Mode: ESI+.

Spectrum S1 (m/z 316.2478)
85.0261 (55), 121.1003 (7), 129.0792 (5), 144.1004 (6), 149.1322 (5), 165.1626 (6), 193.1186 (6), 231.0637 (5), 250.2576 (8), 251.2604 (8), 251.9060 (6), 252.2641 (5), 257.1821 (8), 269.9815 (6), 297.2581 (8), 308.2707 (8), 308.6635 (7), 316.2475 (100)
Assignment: Composition C17H34NO4+; not identified further. RT 282 s.

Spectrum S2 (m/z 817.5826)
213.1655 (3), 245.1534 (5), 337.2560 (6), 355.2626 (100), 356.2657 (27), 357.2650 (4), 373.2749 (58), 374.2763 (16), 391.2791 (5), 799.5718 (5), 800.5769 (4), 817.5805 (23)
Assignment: Composition C48H81O10+; not identified further. RT 289 s.

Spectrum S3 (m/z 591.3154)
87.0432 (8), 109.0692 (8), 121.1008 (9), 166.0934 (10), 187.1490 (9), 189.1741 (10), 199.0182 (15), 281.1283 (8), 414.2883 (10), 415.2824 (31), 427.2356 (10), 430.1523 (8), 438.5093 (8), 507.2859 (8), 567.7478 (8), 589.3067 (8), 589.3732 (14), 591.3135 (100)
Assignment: Best ion formula, uncertain: C30H48NaO10+. This scan alone may not settle the call. RT 292 s.

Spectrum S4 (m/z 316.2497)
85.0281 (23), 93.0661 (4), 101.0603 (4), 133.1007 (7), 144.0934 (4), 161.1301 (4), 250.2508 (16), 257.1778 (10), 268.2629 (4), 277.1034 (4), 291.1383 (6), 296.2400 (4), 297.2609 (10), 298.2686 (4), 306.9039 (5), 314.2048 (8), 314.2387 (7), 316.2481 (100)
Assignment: By mass alone: 85.0281 C4H5O2+. RT 282 s.

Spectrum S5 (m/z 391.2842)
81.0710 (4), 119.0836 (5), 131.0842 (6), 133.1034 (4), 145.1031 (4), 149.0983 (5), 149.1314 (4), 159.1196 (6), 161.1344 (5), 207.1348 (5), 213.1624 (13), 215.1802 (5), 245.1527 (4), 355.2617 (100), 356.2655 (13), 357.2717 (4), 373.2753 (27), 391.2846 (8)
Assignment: Composition C24H39O4+; not identified further. This scan alone may not settle the call. Confidence 0.97. RT 289 s.
Assigned peaks: 391.2846: C24H39O4+ (precursor); 355.2617: C24H35O2+ (loss of 2 H2O); 213.1624: C16H21+; 149.1314: C11H17+; 131.0842: C10H11+

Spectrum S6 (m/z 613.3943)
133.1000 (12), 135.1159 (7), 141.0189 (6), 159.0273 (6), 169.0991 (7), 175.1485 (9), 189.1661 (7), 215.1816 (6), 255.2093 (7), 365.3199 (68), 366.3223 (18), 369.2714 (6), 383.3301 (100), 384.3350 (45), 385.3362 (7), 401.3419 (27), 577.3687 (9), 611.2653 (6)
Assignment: Composition C33H57O10+; not identified further. This scan alone may not settle the call. RT 293 s.

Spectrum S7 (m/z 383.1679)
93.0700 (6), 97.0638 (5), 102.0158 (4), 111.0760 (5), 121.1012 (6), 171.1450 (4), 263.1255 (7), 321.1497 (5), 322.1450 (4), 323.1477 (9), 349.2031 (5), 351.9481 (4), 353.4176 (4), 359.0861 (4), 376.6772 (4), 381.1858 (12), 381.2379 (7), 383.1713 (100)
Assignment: By mass alone: 121.1012 C9H13+, 93.0700 C7H9+. RT 285 s.

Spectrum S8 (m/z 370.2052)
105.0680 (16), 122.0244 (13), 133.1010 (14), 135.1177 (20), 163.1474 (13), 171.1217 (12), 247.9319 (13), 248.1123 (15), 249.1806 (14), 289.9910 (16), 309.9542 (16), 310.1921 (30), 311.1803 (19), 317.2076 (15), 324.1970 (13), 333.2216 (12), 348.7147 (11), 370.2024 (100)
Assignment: Best ion formula, uncertain: C19H32NO4S+. This scan alone may not settle the call. RT 293 s.

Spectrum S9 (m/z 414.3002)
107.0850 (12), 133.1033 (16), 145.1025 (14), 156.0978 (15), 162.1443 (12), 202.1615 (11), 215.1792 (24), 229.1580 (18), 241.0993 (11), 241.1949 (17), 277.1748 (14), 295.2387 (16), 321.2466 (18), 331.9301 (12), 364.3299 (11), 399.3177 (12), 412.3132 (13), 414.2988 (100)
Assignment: Best ion formula, uncertain: C26H40NO3+. May be an in-source fragment. RT 294 s.

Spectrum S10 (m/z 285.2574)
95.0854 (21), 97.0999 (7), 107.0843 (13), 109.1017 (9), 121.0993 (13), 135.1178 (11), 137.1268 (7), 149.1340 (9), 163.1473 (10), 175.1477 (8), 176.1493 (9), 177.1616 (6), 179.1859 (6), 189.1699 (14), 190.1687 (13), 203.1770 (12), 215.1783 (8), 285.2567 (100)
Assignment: Composition C21H33+; not identified further. RT 282 s.

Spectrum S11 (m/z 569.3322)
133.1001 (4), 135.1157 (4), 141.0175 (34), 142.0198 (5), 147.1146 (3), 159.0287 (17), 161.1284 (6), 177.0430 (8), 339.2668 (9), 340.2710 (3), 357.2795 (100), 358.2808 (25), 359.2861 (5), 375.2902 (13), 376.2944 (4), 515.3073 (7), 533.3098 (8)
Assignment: Best ion formula, uncertain: C30H49O10+. This scan alone may not settle the call. RT 291 s.

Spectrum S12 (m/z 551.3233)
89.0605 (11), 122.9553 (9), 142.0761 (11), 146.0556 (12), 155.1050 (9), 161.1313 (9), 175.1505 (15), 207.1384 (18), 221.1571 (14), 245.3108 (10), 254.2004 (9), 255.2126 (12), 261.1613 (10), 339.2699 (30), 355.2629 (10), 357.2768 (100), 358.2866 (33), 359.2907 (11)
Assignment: Composition C30H47O9+; not identified further. This scan alone may not settle the call. Confidence 0.96. RT 291 s.
Assigned peaks: 358.2866: C24H38O2+•; 357.2768: C24H37O2+; 355.2629: C24H35O2+; 161.1313: C12H17+

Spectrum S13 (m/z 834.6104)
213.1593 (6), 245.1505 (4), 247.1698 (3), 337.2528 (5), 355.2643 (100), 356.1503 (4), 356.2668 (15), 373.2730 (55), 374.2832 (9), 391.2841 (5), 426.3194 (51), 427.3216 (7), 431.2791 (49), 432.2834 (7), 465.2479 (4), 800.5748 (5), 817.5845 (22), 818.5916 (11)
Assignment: Composition C48H84NO10+; not identified further. Class: Steroids and steroid derivatives. Confidence 0.97. RT 290 s.
Assigned peaks: 431.2791: C26H39O5+; 426.3194: C24H44NO5+; 391.2841: C24H39O4+; 374.2832: C27H36N+; 373.2730: C24H37O3+

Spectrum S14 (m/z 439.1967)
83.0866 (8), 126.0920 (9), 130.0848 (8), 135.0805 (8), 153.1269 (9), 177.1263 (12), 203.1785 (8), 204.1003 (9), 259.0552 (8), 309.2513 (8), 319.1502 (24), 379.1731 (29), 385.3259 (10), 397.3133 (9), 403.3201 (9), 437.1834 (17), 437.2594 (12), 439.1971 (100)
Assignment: By mass alone: 153.1269 C10H17O+, 135.0805 C9H11O+. RT 282 s.

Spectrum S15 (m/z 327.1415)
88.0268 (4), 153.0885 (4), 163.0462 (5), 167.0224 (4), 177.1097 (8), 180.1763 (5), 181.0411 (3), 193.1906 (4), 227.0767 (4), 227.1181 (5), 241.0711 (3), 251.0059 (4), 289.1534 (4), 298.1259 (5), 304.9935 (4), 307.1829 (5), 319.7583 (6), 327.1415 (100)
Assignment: Composition C14H24NaO7+; not identified further. This ion alone may not settle the call. RT 283 s.

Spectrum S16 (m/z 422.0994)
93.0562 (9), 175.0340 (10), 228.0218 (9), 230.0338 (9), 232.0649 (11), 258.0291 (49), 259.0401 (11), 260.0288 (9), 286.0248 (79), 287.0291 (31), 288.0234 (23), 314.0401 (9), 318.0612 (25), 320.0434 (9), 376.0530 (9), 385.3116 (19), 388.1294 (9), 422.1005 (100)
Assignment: [M+H]+ of C20H20ClNO7, probably O-Des[2-aminoethyl]-O-carboxymethyl dehydroamlodipine, CCOC(=O)c1c(COCC(=O)O)nc(C)c(C(=O)OC)c1-c1ccccc1Cl. Class: Benzene and substituted derivatives. Confidence 0.85. RT 281 s.
Structure candidates for C20H20ClNO7 [M+H]+, most likely first: O-Des[2-aminoethyl]-O-carboxymethyl dehydroamlodipine, CCOC(=O)c1c(COCC(=O)O)nc(C)c(C(=O)OC)c1-c1ccccc1Cl 0.85; none of these 0.15
Assigned peaks: 422.1005: C20H21ClNO7+ (precursor); 320.0434: C16H13ClO5+•; 314.0401: C13H13ClNO6+; 286.0248: C15H9ClNO3+; 232.0649: C14H13ClO+•; 230.0338: C10H11ClO4+•; 93.0562: C6H7N+•

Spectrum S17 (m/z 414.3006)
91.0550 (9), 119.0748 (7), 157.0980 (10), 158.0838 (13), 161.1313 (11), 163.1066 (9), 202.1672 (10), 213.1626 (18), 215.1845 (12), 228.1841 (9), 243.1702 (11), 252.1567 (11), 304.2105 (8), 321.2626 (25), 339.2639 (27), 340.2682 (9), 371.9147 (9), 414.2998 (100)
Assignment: Composition C26H40NO3+; not identified further. This scan alone may not settle the call. RT 293 s.

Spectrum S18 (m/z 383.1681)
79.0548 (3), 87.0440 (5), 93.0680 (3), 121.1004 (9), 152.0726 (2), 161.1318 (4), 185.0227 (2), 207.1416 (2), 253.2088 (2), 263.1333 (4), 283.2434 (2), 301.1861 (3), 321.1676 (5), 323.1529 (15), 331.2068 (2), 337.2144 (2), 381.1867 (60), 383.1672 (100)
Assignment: Best ion formula, uncertain: C17H28NaO8+. This scan alone may not settle the call. RT 287 s.

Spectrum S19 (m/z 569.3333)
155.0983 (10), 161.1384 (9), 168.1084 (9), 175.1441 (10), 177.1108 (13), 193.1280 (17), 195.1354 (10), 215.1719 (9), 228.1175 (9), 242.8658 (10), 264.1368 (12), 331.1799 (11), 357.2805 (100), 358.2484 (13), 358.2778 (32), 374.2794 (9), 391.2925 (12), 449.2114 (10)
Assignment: Best ion formula, uncertain: C30H49O10+. This scan alone may not settle the call. RT 287 s.

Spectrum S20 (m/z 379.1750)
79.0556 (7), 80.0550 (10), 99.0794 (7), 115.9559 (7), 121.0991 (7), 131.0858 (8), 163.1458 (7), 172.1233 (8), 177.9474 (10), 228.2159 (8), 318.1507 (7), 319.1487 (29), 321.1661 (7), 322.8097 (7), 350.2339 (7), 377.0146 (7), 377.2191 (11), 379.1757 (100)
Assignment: Best ion formula, uncertain: C20H27O7+. This scan alone may not settle the call. RT 281 s.

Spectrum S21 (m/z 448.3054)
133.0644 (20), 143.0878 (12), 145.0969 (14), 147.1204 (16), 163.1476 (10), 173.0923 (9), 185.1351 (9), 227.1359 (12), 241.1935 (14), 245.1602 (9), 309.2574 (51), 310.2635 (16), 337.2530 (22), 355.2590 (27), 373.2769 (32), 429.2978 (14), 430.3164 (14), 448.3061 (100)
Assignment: Best ion formula, uncertain: C26H42NO5+. RT 281 s.

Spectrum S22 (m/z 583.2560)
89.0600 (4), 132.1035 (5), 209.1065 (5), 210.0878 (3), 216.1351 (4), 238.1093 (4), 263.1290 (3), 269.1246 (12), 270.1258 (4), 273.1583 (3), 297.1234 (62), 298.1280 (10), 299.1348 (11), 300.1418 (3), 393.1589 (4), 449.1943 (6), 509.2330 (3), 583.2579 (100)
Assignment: By mass alone: 89.0600 C4H9O2+. Ranked ion formulas (unconfirmed): C31H40N2O7P+ (score 0.31, explains 88%). RT 294 s.

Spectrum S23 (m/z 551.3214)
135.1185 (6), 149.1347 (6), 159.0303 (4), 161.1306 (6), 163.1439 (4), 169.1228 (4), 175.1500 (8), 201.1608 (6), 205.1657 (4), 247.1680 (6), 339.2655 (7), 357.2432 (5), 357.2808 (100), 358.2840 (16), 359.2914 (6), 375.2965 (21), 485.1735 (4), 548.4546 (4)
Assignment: Composition C30H47O9+; not identified further. RT 291 s.

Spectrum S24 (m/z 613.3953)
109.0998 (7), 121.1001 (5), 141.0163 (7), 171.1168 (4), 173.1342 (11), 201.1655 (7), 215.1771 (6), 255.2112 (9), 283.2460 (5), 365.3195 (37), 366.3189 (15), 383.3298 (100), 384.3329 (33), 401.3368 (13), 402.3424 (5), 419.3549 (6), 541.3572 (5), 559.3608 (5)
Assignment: Composition C33H57O10+; not identified further. This scan alone may not settle the call. RT 294 s.

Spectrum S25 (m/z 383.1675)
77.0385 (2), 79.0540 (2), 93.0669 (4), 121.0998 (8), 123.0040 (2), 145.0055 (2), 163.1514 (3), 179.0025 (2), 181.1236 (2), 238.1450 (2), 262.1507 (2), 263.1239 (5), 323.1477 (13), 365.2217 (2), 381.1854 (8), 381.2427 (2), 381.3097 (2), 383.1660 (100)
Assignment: Best ion formula, uncertain: C17H28NaO8+. RT 286 s.

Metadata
Source: Homo sapiens
Acquired on: maXis impact HD
This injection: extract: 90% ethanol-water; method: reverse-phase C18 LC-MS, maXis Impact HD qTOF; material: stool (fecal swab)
Study: American Gut Phase 1 - Metabolomics
